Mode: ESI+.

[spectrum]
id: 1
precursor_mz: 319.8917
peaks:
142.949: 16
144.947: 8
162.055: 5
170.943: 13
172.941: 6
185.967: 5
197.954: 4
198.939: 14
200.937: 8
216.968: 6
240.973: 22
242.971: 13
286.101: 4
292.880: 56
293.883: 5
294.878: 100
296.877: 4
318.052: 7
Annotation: Reads as inorganic or metal-containing ion. (p = 0.80). Observed at 290 s.

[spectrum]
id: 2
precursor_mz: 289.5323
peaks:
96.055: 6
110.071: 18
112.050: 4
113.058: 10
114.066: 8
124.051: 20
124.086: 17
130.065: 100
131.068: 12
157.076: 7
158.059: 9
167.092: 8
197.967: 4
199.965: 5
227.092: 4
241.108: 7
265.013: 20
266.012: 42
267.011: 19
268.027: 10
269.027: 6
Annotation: Not annotated. Observed at 290 s.

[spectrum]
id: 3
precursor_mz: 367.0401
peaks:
95.060: 100 <C5H7N2+>
96.064: 5
112.087: 22 <C5H10N3+>
138.066: 23 <C6H8N3O+>
165.077: 6 <C7H9N4O+>
184.959: 15 <C7H6BrO+>
186.957: 13
227.978: 9 <C7H7BrN3O+>
229.976: 7
367.040: 88 <C14H16BrN4O3+ (precursor)>
Annotation: Tentatively O=C(NCCc1cnc[nH]1)C(Cc1ccc(O)c(Br)c1)=NO (C14H15BrN4O3, [M+H]+). (p = 0.54). Observed at 291 s.
Chance of each structure for C14H15BrN4O3 [M+H]+: 0.54 O=C(NCCc1cnc[nH]1)C(Cc1ccc(O)c(Br)c1)=NO; 0.46 other

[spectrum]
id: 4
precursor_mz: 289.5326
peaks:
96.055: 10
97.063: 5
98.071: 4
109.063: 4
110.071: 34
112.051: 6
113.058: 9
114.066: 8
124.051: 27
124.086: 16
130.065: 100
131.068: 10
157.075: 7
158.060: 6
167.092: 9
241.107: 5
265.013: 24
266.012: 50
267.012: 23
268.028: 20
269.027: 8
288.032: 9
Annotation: Not annotated. Observed at 292 s.

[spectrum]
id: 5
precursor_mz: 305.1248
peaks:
102.055: 8 <C4H8NO2+>
112.051: 29 <C4H6N3O+>
113.058: 5
114.066: 91 <C4H8N3O+>
122.071: 34 <C6H8N3+>
124.050: 100 <C5H6N3O+>
125.053: 5
130.064: 7 <C9H8N+>
132.044: 49 <C8H6NO+>
140.045: 7 <C5H6N3O2+>
141.053: 7
142.061: 36 <C5H8N3O2+>
144.076: 5 <C5H10N3O2+>
156.056: 8 <C9H6N3+>
157.075: 12 <C10H9N2+>
185.070: 7
197.082: 18
197.968: 9
199.964: 9
217.097: 20 <C12H13N2O2+ loss of C2H4N2O2>
226.957: 9
245.104: 16 <C12H13N4O2+ loss of C2H4O2>
253.072: 9 <C13H9N4O2+ loss of CH8O2>
264.006: 6
264.867: 5
265.003: 17
266.001: 10
273.098: 62 <C13H13N4O3+ loss of CH4O>
273.134: 12
274.102: 8
278.884: 8
285.098: 19
294.879: 5
303.109: 7
Annotation: Ion formula probably C14H17N4O4+. (p = 0.54). Observed at 292 s.

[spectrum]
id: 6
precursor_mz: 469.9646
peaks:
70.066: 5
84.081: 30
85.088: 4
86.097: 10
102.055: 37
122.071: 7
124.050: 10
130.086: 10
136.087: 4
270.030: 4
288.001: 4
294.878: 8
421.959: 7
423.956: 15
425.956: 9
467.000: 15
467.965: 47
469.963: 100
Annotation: Fragments with one fitting formula: 136.087 C7H10N3+, 124.050 C5H6N3O+, 122.071 C6H8N3+, 102.055 C4H8NO2+, 86.097 C5H12N+, 84.081 C5H10N+, 70.066 C4H8N+. Observed at 294 s.

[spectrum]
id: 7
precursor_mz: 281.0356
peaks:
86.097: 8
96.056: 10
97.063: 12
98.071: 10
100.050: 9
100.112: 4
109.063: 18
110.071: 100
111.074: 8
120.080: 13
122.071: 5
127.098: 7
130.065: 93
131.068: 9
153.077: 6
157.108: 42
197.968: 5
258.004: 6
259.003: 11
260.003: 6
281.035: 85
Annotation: Fragments with one fitting formula: 100.050 C3H6N3O+, 96.056 C4H6N3+. Observed at 295 s.

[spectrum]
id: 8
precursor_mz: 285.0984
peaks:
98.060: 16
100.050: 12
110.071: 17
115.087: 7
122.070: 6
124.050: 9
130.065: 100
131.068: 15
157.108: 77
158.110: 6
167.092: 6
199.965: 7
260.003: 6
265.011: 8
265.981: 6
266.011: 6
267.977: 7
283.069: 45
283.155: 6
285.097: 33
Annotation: Fragments with one fitting formula: 130.065 C9H8N+, 115.087 C5H11N2O+, 110.071 C5H8N3+, 100.050 C3H6N3O+. Observed at 295 s.

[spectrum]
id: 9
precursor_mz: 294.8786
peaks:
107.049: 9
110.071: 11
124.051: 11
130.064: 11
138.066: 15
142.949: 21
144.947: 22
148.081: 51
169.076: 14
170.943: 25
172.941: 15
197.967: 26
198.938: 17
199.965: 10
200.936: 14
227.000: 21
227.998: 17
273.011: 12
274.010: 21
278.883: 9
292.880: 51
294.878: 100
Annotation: No annotation. Observed at 296 s.

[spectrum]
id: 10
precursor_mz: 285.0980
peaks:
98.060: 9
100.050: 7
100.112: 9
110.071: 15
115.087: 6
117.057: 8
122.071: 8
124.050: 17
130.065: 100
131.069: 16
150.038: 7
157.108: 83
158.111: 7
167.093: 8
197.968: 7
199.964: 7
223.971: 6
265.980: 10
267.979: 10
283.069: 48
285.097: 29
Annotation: Fragments with one fitting formula: 130.065 C9H8N+, 124.050 C5H6N3O+, 122.071 C6H8N3+, 115.087 C5H11N2O+, 110.071 C5H8N3+, 100.112 C6H14N+, 100.050 C3H6N3O+. Observed at 296 s.

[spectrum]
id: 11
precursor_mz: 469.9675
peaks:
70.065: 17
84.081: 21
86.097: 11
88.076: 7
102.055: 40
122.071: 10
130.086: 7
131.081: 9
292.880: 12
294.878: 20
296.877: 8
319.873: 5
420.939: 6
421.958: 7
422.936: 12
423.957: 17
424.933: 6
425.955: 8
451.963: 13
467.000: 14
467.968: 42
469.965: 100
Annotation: Fragments with one fitting formula: 131.081 C5H11N2O2+, 122.071 C6H8N3+, 102.055 C4H8NO2+, 88.076 C4H10NO+, 86.097 C5H12N+, 84.081 C5H10N+, 70.065 C4H8N+. Observed at 297 s.

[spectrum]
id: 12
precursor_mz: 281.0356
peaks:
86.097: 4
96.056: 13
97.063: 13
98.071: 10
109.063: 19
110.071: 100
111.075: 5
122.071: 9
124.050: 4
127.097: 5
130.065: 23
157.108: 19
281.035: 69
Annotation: Ranked ion formulas (unconfirmed): C12H11Cl2N4+, score 0.25. Fragments with one fitting formula: 130.065 C9H8N+, 122.071 C6H8N3+, 96.056 C4H6N3+. Observed at 298 s.

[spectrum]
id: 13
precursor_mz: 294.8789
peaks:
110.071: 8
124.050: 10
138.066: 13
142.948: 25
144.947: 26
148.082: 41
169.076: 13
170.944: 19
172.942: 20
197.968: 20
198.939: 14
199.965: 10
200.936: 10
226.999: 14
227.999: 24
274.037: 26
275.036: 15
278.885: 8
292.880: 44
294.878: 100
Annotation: No confident match or formula. Observed at 298 s.

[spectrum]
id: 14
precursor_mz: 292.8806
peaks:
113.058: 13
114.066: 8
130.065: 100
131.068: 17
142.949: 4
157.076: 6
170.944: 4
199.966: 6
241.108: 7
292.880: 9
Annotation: Not annotated. Observed at 300 s.

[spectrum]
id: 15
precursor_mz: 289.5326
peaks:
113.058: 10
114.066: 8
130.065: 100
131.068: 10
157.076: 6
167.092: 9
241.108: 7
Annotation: No confident match or formula. Observed at 301 s.

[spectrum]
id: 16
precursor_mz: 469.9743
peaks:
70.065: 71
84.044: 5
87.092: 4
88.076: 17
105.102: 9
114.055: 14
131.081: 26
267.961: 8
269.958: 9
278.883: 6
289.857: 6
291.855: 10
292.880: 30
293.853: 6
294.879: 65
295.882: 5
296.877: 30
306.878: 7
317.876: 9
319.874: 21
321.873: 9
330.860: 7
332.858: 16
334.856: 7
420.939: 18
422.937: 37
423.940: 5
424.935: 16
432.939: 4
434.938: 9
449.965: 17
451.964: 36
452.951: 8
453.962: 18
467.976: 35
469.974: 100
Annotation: Reads as inorganic or metal-containing ion. (p = 0.80). Observed at 303 s.

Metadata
Sample origin: Verongula (sponge)
Preparation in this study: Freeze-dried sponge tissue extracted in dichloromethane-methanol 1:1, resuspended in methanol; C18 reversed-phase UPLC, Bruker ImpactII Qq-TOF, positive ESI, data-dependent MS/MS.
This injection: method: C18 reversed phase, positive ESI, Bruker ImpactII Qq-TOF; material: frozen sponge tissue; extract: dichloromethane-methanol (1:1)
Title: Mass spec data for marine sponges of disparate phylogeny
